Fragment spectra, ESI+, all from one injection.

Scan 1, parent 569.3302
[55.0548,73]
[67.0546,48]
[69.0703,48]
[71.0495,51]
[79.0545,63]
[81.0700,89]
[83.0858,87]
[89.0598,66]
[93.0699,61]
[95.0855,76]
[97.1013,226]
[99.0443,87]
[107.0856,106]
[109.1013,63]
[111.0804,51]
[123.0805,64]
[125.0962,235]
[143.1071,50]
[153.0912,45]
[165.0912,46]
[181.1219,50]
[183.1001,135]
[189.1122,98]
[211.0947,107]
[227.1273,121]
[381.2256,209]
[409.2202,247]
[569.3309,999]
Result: Ion formula probably C28H50NaO10+. Eluted at 4.7 min.
Fragment ions: m/z 55.0548 C4H7+ | m/z 67.0546 C5H7+ | m/z 69.0703 C5H9+ | m/z 71.0495 C4H7O+ | m/z 79.0545 C6H7+ | m/z 81.0700 C6H9+ | m/z 83.0858 C6H11+ | m/z 89.0598 C4H9O2+ | m/z 93.0699 C7H9+ | m/z 95.0855 C7H11+ | m/z 97.1013 C7H13+ | m/z 99.0443 C5H7O2+ | m/z 107.0856 C8H11+ | m/z 109.1013 C8H13+ | m/z 111.0804 C7H11O+ | m/z 143.1071 C8H15O2+ | m/z 153.0912 C9H13O2+ | m/z 165.0912 C10H13O2+ | m/z 181.1219 C11H17O2+ | m/z 183.1001 C8H16NaO3+ | m/z 189.1122 C9H17O4+ | m/z 211.0947 C9H16NaO4+ | m/z 227.1273 C12H19O4+ | m/z 409.2202 C20H34NaO7+ | m/z 569.3309 C28H50NaO10+ precursor

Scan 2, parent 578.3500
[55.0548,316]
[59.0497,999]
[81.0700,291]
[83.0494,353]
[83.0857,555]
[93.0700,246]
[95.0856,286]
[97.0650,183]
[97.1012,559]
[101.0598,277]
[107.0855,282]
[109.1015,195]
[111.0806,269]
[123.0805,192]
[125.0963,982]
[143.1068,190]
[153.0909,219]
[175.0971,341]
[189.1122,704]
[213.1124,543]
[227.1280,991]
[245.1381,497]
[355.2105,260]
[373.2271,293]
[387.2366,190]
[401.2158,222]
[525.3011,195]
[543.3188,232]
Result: Ion formula probably C28H52NO11+. Eluted at 4.7 min.
Fragment ions: m/z 55.0548 C4H7+ | m/z 59.0497 C3H7O+ | m/z 81.0700 C6H9+ | m/z 83.0494 C5H7O+ | m/z 83.0857 C6H11+ | m/z 93.0700 C7H9+ | m/z 95.0856 C7H11+ | m/z 97.0650 C6H9O+ | m/z 97.1012 C7H13+ | m/z 101.0598 C5H9O2+ | m/z 107.0855 C8H11+ | m/z 109.1015 C8H13+ | m/z 111.0806 C7H11O+ | m/z 143.1068 C8H15O2+ | m/z 153.0909 C9H13O2+ | m/z 175.0971 C8H15O4+ | m/z 189.1122 C9H17O4+ | m/z 213.1124 C11H17O4+ | m/z 227.1280 C12H19O4+ | m/z 245.1381 C12H21O5+ | m/z 355.2105 C19H31O6+ | m/z 387.2366 C20H35O7+ | m/z 401.2158 C20H33O8+ | m/z 543.3188 C28H47O10+ loss of H2O + NH3

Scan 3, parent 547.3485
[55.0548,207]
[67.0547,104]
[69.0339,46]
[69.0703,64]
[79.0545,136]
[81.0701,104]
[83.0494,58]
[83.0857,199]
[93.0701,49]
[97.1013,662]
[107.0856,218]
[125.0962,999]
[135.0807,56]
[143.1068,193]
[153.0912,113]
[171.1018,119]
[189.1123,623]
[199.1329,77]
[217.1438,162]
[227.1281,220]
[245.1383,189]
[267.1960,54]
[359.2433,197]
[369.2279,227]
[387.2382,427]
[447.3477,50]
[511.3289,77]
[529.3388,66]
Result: Likely formula C28H50O10 ([M+H]+, ion C28H51O10+). Estimated probability 0.83. Eluted at 4.7 min.
Fragment ions: m/z 55.0548 C4H7+ | m/z 67.0547 C5H7+ | m/z 69.0339 C4H5O+ | m/z 69.0703 C5H9+ | m/z 79.0545 C6H7+ | m/z 81.0701 C6H9+ | m/z 83.0494 C5H7O+ | m/z 83.0857 C6H11+ | m/z 93.0701 C7H9+ | m/z 97.1013 C7H13+ | m/z 107.0856 C8H11+ | m/z 135.0807 C9H11O+ | m/z 143.1068 C8H15O2+ | m/z 153.0912 C9H13O2+ | m/z 171.1018 C9H15O3+ | m/z 189.1123 C9H17O4+ | m/z 199.1329 C11H19O3+ | m/z 217.1438 C11H21O4+ | m/z 227.1281 C12H19O4+ | m/z 245.1383 C12H21O5+ | m/z 267.1960 C16H27O3+ | m/z 359.2433 C19H35O6+ | m/z 369.2279 C20H33O6+ | m/z 387.2382 C20H35O7+ | m/z 511.3289 C28H47O8+ loss of 2 H2O | m/z 529.3388 C28H49O9+ loss of H2O

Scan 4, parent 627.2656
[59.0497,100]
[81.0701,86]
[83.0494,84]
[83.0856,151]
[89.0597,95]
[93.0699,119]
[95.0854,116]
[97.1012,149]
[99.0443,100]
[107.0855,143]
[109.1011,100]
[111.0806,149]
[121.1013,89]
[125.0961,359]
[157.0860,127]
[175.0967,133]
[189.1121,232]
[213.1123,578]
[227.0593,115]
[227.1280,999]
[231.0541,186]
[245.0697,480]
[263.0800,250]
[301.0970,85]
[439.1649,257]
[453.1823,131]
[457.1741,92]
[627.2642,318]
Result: Small ions: 109.1011 C8H13+, 107.0855 C8H11+, 99.0443 C5H7O2+, 97.1012 C7H13+, 95.0854 C7H11+, 93.0699 C7H9+, 89.0597 C4H9O2+, 83.0856 C6H11+, 83.0494 C5H7O+, 81.0701 C6H9+, 59.0497 C3H7O+. Eluted at 4.7 min.

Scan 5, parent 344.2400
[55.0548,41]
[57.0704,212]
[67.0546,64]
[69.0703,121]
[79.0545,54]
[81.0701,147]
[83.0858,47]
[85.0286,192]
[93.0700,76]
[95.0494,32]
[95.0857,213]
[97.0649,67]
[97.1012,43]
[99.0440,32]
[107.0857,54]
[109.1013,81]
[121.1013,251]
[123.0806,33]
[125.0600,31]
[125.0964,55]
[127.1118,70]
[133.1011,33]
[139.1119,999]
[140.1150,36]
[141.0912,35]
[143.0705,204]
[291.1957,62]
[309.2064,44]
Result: Small ions: 143.0705 C7H11O3+, 109.1013 C8H13+, 107.0857 C8H11+, 95.0857 C7H11+, 93.0700 C7H9+, 85.0286 C4H5O2+, 81.0701 C6H9+, 79.0545 C6H7+, 69.0703 C5H9+, 67.0546 C5H7+, 57.0704 C4H9+. Eluted at 4.7 min.

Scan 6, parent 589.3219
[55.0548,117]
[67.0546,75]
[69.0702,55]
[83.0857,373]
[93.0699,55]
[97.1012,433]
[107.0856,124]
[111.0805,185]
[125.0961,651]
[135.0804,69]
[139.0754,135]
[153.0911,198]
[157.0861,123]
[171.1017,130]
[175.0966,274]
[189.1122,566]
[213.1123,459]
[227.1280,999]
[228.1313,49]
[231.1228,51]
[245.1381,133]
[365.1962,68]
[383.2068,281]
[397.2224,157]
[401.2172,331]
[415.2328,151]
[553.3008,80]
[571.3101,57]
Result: Ion formula probably C29H49O12+. Eluted at 4.7 min.
Fragment ions: m/z 55.0548 C4H7+ | m/z 67.0546 C5H7+ | m/z 69.0702 C5H9+ | m/z 83.0857 C6H11+ | m/z 93.0699 C7H9+ | m/z 97.1012 C7H13+ | m/z 107.0856 C8H11+ | m/z 111.0805 C7H11O+ | m/z 135.0804 C9H11O+ | m/z 139.0754 C8H11O2+ | m/z 153.0911 C9H13O2+ | m/z 157.0861 C8H13O3+ | m/z 171.1017 C9H15O3+ | m/z 175.0966 C8H15O4+ | m/z 189.1122 C9H17O4+ | m/z 213.1123 C11H17O4+ | m/z 227.1280 C12H19O4+ | m/z 231.1228 C11H19O5+ | m/z 245.1381 C12H21O5+ | m/z 365.1962 C20H29O6+ | m/z 383.2068 C20H31O7+ | m/z 397.2224 C21H33O7+ | m/z 401.2172 C20H33O8+ | m/z 415.2328 C21H35O8+ | m/z 553.3008 C29H45O10+ loss of 2 H2O | m/z 571.3101 C29H47O11+ loss of H2O

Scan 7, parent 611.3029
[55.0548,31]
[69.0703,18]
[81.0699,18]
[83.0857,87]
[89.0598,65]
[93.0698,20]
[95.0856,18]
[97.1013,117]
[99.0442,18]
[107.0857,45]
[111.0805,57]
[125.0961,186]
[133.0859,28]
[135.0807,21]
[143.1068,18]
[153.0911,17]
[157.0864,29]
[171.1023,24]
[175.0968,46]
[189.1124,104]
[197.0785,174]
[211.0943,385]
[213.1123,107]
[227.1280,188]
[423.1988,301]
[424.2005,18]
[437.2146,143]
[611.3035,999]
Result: Ion formula probably C29H48NaO12+. Eluted at 4.7 min.
Fragment ions: m/z 55.0548 C4H7+ | m/z 69.0703 C5H9+ | m/z 81.0699 C6H9+ | m/z 83.0857 C6H11+ | m/z 89.0598 C4H9O2+ | m/z 93.0698 C7H9+ | m/z 95.0856 C7H11+ | m/z 97.1013 C7H13+ | m/z 99.0442 C5H7O2+ | m/z 107.0857 C8H11+ | m/z 111.0805 C7H11O+ | m/z 133.0859 C6H13O3+ | m/z 135.0807 C9H11O+ | m/z 143.1068 C8H15O2+ | m/z 153.0911 C9H13O2+ | m/z 157.0864 C8H13O3+ | m/z 171.1023 C9H15O3+ | m/z 175.0968 C8H15O4+ | m/z 189.1124 C9H17O4+ | m/z 197.0785 C8H14NaO4+ | m/z 211.0943 C9H16NaO4+ | m/z 213.1123 C11H17O4+ | m/z 227.1280 C12H19O4+ | m/z 423.1988 C20H32NaO8+ | m/z 437.2146 C21H34NaO8+ | m/z 611.3035 C29H48NaO12+ precursor

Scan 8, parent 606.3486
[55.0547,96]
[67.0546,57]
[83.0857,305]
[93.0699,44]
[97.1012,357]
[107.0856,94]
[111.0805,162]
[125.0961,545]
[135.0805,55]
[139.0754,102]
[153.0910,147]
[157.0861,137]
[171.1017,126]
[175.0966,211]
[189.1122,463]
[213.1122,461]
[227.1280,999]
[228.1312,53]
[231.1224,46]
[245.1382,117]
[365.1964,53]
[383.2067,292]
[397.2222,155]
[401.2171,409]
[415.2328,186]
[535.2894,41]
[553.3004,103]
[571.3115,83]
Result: Ion formula probably C29H52NO12+. Eluted at 4.7 min.
Fragment ions: m/z 55.0547 C4H7+ | m/z 67.0546 C5H7+ | m/z 83.0857 C6H11+ | m/z 93.0699 C7H9+ | m/z 97.1012 C7H13+ | m/z 107.0856 C8H11+ | m/z 111.0805 C7H11O+ | m/z 135.0805 C9H11O+ | m/z 139.0754 C8H11O2+ | m/z 153.0910 C9H13O2+ | m/z 157.0861 C8H13O3+ | m/z 171.1017 C9H15O3+ | m/z 175.0966 C8H15O4+ | m/z 189.1122 C9H17O4+ | m/z 213.1122 C11H17O4+ | m/z 227.1280 C12H19O4+ | m/z 231.1224 C11H19O5+ | m/z 245.1382 C12H21O5+ | m/z 383.2067 C20H31O7+ | m/z 397.2222 C21H33O7+ | m/z 401.2171 C20H33O8+ | m/z 415.2328 C21H35O8+ | m/z 535.2894 C29H43O9+ loss of H9NO3 | m/z 553.3004 C29H45O10+ loss of 2 H2O + NH3 | m/z 571.3115 C29H47O11+ loss of H2O + NH3

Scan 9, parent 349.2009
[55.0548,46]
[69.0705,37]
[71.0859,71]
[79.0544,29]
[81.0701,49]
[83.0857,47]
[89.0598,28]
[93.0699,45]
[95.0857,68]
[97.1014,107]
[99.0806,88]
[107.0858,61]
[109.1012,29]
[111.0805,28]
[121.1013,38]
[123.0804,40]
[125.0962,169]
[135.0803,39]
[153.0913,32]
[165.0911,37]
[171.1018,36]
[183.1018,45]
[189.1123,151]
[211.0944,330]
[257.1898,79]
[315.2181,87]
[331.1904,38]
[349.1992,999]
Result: Likely formula C20H28O5 ([M+H]+, ion C20H29O5+). A better scan would help confirm this. Estimated probability 0.73. Eluted at 4.8 min.
Fragment ions: m/z 55.0548 C4H7+ | m/z 69.0705 C5H9+ | m/z 71.0859 C5H11+ | m/z 79.0544 C6H7+ | m/z 81.0701 C6H9+ | m/z 83.0857 C6H11+ | m/z 93.0699 C7H9+ | m/z 95.0857 C7H11+ | m/z 97.1014 C7H13+ | m/z 99.0806 C6H11O+ | m/z 107.0858 C8H11+ | m/z 109.1012 C8H13+ | m/z 111.0805 C7H11O+ | m/z 135.0803 C9H11O+ | m/z 153.0913 C9H13O2+ | m/z 165.0911 C10H13O2+ | m/z 171.1018 C9H15O3+ | m/z 183.1018 C10H15O3+ | m/z 189.1123 C9H17O4+ | m/z 257.1898 C18H25O+ loss of C2H4O4 | m/z 331.1904 C20H27O4+ loss of H2O | m/z 349.1992 C20H29O5+ precursor

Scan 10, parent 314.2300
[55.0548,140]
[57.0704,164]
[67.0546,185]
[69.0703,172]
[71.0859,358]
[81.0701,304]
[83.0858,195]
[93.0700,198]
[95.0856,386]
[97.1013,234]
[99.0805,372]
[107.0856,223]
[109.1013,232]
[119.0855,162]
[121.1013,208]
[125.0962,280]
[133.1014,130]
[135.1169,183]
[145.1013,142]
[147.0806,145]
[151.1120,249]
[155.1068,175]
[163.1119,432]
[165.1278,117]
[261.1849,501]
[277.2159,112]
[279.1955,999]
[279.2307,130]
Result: Small ions: 109.1013 C8H13+, 107.0856 C8H11+, 97.1013 C7H13+, 95.0856 C7H11+, 93.0700 C7H9+, 83.0858 C6H11+, 81.0701 C6H9+, 71.0859 C5H11+, 69.0703 C5H9+, 67.0546 C5H7+, 57.0704 C4H9+, 55.0548 C4H7+. Eluted at 4.8 min.

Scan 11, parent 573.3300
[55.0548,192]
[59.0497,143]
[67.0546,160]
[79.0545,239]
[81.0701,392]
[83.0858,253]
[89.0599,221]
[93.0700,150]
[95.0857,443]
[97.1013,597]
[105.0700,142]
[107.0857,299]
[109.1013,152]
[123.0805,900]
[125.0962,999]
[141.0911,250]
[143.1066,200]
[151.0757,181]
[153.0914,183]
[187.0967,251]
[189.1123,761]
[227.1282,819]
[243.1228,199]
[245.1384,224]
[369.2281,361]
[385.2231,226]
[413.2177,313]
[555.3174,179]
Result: Small ions: 109.1013 C8H13+, 107.0857 C8H11+, 105.0700 C8H9+, 97.1013 C7H13+, 95.0857 C7H11+, 93.0700 C7H9+, 89.0599 C4H9O2+, 83.0858 C6H11+, 81.0701 C6H9+, 79.0545 C6H7+, 67.0546 C5H7+, 59.0497 C3H7O+, 55.0548 C4H7+. Possible markers: 89.0599 (polyethylene glycol unit). Formula candidates: C29H49O11+ (score 0.36, explains 100%); C28H50N2O8P+ (score 0.10, explains 100%). Eluted at 4.7 min.

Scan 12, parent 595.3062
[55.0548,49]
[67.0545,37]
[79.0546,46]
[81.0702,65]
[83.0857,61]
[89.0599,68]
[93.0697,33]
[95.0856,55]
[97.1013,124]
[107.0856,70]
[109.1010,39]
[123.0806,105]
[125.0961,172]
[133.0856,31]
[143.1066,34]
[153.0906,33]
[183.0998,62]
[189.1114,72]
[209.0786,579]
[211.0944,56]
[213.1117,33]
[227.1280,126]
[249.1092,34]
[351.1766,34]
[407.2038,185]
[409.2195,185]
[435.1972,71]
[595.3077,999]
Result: Small ions: 109.1010 C8H13+, 107.0856 C8H11+, 97.1013 C7H13+, 95.0856 C7H11+, 93.0697 C7H9+, 89.0599 C4H9O2+, 83.0857 C6H11+, 81.0702 C6H9+, 79.0546 C6H7+, 67.0545 C5H7+, 55.0548 C4H7+. Formula candidates: C29H48NaO11+ (score 0.09, explains 100%). Eluted at 4.7 min.

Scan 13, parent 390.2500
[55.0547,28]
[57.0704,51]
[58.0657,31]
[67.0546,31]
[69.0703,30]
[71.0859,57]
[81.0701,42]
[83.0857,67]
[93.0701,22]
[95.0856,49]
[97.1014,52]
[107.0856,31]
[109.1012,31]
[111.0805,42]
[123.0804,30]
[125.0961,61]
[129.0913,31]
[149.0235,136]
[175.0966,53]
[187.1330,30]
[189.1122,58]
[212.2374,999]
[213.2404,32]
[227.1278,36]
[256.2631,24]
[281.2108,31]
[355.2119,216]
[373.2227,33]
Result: Precursor loses H2O + NH3 to 355.2119. Formula candidates: C19H36NO7+ (score 0.70, explains 97%). If right, neutral C19H32O7, [M+NH4]+. Under C19H36NO7+: main product ions: 355.2119 C19H31O6+, 212.2374 C14H30N+, 189.1122 C9H17O4+, 175.0966 C8H15O4+, 149.0235 C8H5O3+, 111.0805 C7H11O+, 97.1014 C7H13+, 95.0856 C7H11+, 83.0857 C6H11+, 81.0701 C6H9+, 71.0859 C5H11+, 57.0704 C4H9+. Eluted at 4.7 min.

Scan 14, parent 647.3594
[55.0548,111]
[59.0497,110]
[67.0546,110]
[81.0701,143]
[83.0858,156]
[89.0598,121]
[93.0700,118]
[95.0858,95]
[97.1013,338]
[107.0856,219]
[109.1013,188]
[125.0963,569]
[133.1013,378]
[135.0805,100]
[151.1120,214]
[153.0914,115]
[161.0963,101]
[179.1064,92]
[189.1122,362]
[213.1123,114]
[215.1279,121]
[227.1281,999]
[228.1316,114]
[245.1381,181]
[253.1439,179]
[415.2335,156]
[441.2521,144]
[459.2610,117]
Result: Small ions: 151.1120 C10H15O+, 133.1013 C10H13+, 109.1013 C8H13+, 107.0856 C8H11+, 97.1013 C7H13+, 95.0858 C7H11+, 93.0700 C7H9+, 89.0598 C4H9O2+, 83.0858 C6H11+, 81.0701 C6H9+, 67.0546 C5H7+, 59.0497 C3H7O+, 55.0548 C4H7+. Eluted at 4.7 min.

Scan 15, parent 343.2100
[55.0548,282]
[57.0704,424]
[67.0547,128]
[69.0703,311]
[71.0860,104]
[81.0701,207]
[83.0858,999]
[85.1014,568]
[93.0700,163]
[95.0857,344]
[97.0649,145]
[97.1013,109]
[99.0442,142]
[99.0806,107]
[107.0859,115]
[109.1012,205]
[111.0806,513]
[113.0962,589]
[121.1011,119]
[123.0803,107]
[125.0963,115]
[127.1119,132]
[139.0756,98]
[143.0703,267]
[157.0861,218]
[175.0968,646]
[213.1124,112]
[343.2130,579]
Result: Ion formula probably C18H31O6+. A better scan would help confirm this. Estimated probability 0.84. Eluted at 4.7 min.
Fragment ions: m/z 55.0548 C4H7+ | m/z 57.0704 C4H9+ | m/z 67.0547 C5H7+ | m/z 69.0703 C5H9+ | m/z 71.0860 C5H11+ | m/z 81.0701 C6H9+ | m/z 83.0858 C6H11+ | m/z 85.1014 C6H13+ | m/z 93.0700 C7H9+ | m/z 95.0857 C7H11+ | m/z 97.0649 C6H9O+ | m/z 97.1013 C7H13+ | m/z 99.0442 C5H7O2+ | m/z 99.0806 C6H11O+ | m/z 107.0859 C8H11+ | m/z 109.1012 C8H13+ | m/z 111.0806 C7H11O+ | m/z 113.0962 C7H13O+ | m/z 127.1119 C8H15O+ | m/z 139.0756 C8H11O2+ | m/z 143.0703 C7H11O3+ | m/z 157.0861 C8H13O3+ | m/z 175.0968 C8H15O4+ | m/z 213.1124 C11H17O4+ | m/z 343.2130 C18H31O6+ precursor

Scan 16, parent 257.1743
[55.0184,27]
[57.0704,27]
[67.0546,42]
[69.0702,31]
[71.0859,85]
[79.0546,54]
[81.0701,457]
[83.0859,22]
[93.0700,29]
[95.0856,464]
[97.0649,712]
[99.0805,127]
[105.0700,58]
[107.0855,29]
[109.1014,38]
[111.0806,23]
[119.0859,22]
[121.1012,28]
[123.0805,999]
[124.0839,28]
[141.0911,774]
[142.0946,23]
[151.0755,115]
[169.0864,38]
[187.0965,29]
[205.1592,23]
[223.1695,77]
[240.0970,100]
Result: Likely formula C14H24O4 ([M+H]+, ion C14H25O4+). Estimated probability 0.82. Eluted at 4.7 min.
Fragment ions: m/z 67.0546 C5H7+ | m/z 71.0859 C5H11+ | m/z 79.0546 C6H7+ | m/z 81.0701 C6H9+ | m/z 95.0856 C7H11+ | m/z 97.0649 C6H9O+ | m/z 99.0805 C6H11O+ | m/z 105.0700 C8H9+ | m/z 141.0911 C8H13O2+

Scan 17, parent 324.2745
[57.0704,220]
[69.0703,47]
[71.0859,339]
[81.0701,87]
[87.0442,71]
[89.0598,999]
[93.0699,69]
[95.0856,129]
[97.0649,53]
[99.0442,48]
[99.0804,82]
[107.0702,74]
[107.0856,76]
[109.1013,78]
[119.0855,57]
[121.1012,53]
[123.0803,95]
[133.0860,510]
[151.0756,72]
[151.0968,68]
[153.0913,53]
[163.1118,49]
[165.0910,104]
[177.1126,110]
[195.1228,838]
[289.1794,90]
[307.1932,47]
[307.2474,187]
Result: Tentatively CCCCCCCCOCCOCCOCCOCCO (C16H34O5, [M+NH4]+). Likely class: Organooxygen compounds. Estimated probability 0.64. Eluted at 4.7 min.
Fragment ions: m/z 57.0704 C4H9+ | m/z 69.0703 C5H9+ | m/z 71.0859 C5H11+ | m/z 81.0701 C6H9+ | m/z 87.0442 C4H7O2+ | m/z 89.0598 C4H9O2+ | m/z 93.0699 C7H9+ | m/z 95.0856 C7H11+ | m/z 97.0649 C6H9O+ | m/z 99.0442 C5H7O2+ | m/z 99.0804 C6H11O+ | m/z 107.0702 C4H11O3+ | m/z 107.0856 C8H11+ | m/z 109.1013 C8H13+ | m/z 119.0855 C9H11+ | m/z 133.0860 C6H13O3+ | m/z 151.0968 C6H15O4+ | m/z 153.0913 C9H13O2+ | m/z 163.1118 C11H15O+ | m/z 177.1126 C8H17O4+ | m/z 195.1228 C8H19O5+ | m/z 307.2474 C16H35O5+ loss of NH3
Ranked candidates for C16H34O5 [M+NH4]+: 0.64 CCCCCCCCOCCOCCOCCOCCO | 0.36 other

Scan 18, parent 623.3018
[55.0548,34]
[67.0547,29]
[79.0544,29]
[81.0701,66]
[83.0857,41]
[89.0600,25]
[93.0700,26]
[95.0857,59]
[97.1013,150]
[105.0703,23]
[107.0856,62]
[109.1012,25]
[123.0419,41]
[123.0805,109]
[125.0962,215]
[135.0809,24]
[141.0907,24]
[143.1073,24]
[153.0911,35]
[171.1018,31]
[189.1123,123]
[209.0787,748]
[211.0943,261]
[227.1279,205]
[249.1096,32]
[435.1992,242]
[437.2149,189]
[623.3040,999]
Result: Ion formula probably C30H48NaO12+. Estimated probability 0.58. Eluted at 4.7 min.
Fragment ions: m/z 55.0548 C4H7+ | m/z 81.0701 C6H9+ | m/z 83.0857 C6H11+ | m/z 95.0857 C7H11+ | m/z 97.1013 C7H13+ | m/z 107.0856 C8H11+ | m/z 123.0419 C5H8NaO2+ | m/z 153.0911 C9H13O2+ | m/z 171.1018 C9H15O3+ | m/z 189.1123 C9H17O4+ | m/z 209.0787 C9H14NaO4+ | m/z 211.0943 C9H16NaO4+ | m/z 227.1279 C12H19O4+ | m/z 249.1096 C12H18NaO4+ | m/z 435.1992 C21H32NaO8+ | m/z 437.2149 C21H34NaO8+ | m/z 623.3040 C30H48NaO12+ precursor

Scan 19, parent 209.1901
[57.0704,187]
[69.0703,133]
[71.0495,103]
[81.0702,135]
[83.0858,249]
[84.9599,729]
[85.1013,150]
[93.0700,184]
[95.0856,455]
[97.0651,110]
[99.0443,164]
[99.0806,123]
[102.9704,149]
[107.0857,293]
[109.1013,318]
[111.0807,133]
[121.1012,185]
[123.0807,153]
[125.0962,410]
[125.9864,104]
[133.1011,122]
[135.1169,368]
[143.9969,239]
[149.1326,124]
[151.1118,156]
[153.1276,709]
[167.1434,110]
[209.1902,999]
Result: Ion formula C14H25O+; adduct and structure open. Estimated probability 1.00. Eluted at 4.7 min.
Fragment ions: m/z 57.0704 C4H9+ | m/z 69.0703 C5H9+ | m/z 71.0495 C4H7O+ | m/z 81.0702 C6H9+ | m/z 83.0858 C6H11+ | m/z 85.1013 C6H13+ | m/z 93.0700 C7H9+ | m/z 95.0856 C7H11+ | m/z 97.0651 C6H9O+ | m/z 99.0806 C6H11O+ | m/z 107.0857 C8H11+ | m/z 109.1013 C8H13+ | m/z 111.0807 C7H11O+ loss of C7H14 | m/z 135.1169 C10H15+ loss of C4H10O | m/z 149.1326 C11H17+ loss of C3H8O | m/z 151.1118 C10H15O+ loss of C4H10 | m/z 153.1276 C10H17O+ loss of C4H8 | m/z 167.1434 C11H19O+ loss of C3H6 | m/z 209.1902 C14H25O+ precursor
Ranked candidates for C14H26O2 [M+H-H2O]+: 0.30 2,4,7,9-Tetramethyl-5-decyne-4,7-diol, CC(C)CC(C)(O)C#CC(C)(O)CC(C)C | 0.70 other

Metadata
Source: Homo sapiens
Mass spectrometer: Q Exactive
Study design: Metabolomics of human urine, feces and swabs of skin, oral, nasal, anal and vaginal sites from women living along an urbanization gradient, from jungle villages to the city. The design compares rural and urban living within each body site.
Method: C18 positive ESI, Q Exactive
Clinical group: healthy
Extract: ethanol-water (9:1)
Material: nasal cavity
Project: Amerindians UrbanizationGradient
